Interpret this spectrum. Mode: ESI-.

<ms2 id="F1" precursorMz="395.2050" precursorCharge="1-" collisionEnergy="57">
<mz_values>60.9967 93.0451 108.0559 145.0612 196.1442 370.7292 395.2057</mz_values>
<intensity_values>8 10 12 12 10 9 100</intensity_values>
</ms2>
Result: Tentatively CCC(C)C(NC(=O)C(N)Cc1cnc[nH]1)C(=O)NC(CCC(N)=O)C(=O)O or a related isomer (C17H28N6O5, [M-H]-). Class: Polypeptides. A better scan would help confirm this. Retention 2.8 min.
Candidates for C17H28N6O5 [M-H]-, with the chance of each: CC(C)CC(NC(=O)C(N)Cc1cnc[nH]1)C(=O)NC(CCC(N)=O)C(=O)O, p=0.06 | CCC(C)C(NC(=O)C(N)Cc1cnc[nH]1)C(=O)NC(CCC(N)=O)C(=O)O, p=0.05 | not listed, p=0.89
Peak formulas, by exact mass: 93.0451: C5H5N2- | 108.0559: C5H6N3- | 145.0612: C5H9N2O3- | 196.1442: C10H18N3O- | 395.2057: precursor

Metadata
Instrument: Thermo Q Exactive HF hybrid Orbitrap
Sample metadata: medium: Brain Heart Infusion; material: bacterial growth medium; dose: 20 µM; treatment: Aripiprazole; run type: medium control; chromatography: HILIC; ACQUITY UPLC BEH Amide (150 x 2.1mm,1.7um)
Title: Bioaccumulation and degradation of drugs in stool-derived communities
